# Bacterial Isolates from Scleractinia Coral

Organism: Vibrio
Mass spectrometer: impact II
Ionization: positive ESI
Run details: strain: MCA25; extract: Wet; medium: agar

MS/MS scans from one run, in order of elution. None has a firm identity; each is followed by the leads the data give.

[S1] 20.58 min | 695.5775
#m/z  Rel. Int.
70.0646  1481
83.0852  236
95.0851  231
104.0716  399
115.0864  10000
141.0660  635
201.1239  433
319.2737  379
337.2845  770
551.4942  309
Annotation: Small ions: 141.0660 C6H9N2O2+, 115.0864 C5H11N2O+, 70.0646 C4H8N+.

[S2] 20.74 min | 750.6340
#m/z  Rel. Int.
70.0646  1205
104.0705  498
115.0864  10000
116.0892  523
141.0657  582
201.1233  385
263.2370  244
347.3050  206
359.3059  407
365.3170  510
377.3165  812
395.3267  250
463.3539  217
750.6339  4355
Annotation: Small ions: 141.0657 C6H9N2O2+, 115.0864 C5H11N2O+, 70.0646 C4H8N+.

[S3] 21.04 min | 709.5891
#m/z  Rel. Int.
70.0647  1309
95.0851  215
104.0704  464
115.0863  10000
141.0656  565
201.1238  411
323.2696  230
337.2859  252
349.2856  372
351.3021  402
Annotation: Candidate ion formulas, none certain: C45H77N2O4+ 0.14. Small ions: 141.0656 C6H9N2O2+, 115.0863 C5H11N2O+, 70.0647 C4H8N+.

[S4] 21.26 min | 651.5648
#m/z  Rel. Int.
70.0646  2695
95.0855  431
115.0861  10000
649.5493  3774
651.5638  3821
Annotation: Main product ions: 115.0861 C5H11N2O+, 95.0855 C7H11+, 70.0646 C4H8N+. Best ion formula, uncertain: C39H75N2O5+. (p = 0.57).
Candidates for C39H74N2O5 [M+H]+, with the chance of each: CCCCCCCCCCC=CCCCCCCCCCCCC(=O)OC(CCC)CCCCCC(=O)NC(CCCN)C(=O)O 7% | CCCCCCCCC=CCCCC(CCCCCCCC(=O)NC(CCCN)C(=O)O)OC(=O)CCCCCCCCCCC 3% | other 90%

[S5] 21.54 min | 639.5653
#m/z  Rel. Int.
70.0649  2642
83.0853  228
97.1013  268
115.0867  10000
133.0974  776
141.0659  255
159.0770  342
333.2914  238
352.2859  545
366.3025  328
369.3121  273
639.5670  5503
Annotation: C38H75N2O5+; most likely C38H74N2O5 as [M+H]+. No structure assigned. Likely class: Carboxylic acids and derivatives. (p = 0.97).
Candidates for C38H74N2O5 [M+H]+, with the chance of each: CCCCCCCCCCCCCCCCC(=O)OC(CCCCCCCCCCCCC)CC(=O)NC(CCCN)C(=O)O (in silico) 8% | CCCCCCCCCCCCCCCCC(=O)OC(CCCCCCCC)CCCCCCC(=O)NC(CCCN)C(=O)O 3% | CC(C)CCCCCCCCCCCCCC(=O)OC(CCCCCCCCCCC(C)C)CC(=O)NC(CCCN)C(=O)O (in silico) 3% | other 86%

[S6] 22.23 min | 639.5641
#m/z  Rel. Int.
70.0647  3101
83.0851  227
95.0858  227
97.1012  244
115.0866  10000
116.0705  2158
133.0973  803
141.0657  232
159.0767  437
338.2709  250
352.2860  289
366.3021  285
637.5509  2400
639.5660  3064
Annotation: C38H75N2O5+; most likely C38H74N2O5 as [M+H]+. No structure assigned. Likely class: Carboxylic acids and derivatives. (p = 0.98).
Candidates for C38H74N2O5 [M+H]+, with the chance of each: CCCCCCCCCCCCCCCCC(=O)OC(CCCCCCCCCCCCC)CC(=O)NC(CCCN)C(=O)O (in silico) 8% | CCCCCCCCCCCCCCCCC(=O)OC(CCCCCCCC)CCCCCCC(=O)NC(CCCN)C(=O)O 3% | CC(C)CCCCCCCCCCCCCC(=O)OC(CCCCCCCCCCC(C)C)CC(=O)NC(CCCN)C(=O)O (in silico) 3% | other 86%

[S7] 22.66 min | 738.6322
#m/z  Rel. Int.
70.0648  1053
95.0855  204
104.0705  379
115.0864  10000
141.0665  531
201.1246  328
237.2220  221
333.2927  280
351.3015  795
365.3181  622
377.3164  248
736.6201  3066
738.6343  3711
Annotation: Small ions: 115.0864 C5H11N2O+, 70.0648 C4H8N+.

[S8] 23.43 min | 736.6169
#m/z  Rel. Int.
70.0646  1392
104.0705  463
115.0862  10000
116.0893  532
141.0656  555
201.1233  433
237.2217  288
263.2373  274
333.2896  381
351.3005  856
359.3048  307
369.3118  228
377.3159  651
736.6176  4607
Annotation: Candidate ion formulas, none certain: C43H82N3O6+ 0.19. Small ions: 141.0656 C6H9N2O2+, 115.0862 C5H11N2O+, 70.0646 C4H8N+.

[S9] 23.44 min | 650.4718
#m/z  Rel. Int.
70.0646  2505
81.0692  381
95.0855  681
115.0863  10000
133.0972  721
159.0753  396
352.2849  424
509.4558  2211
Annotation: Fragments: 509.4558 C32H61O4+, 95.0855 C7H11+, 70.0646 C4H8N+. Ion formula C34H69NO8P+; adduct and structure open. Some main peaks are unassigned, so the spectrum may be mixed.
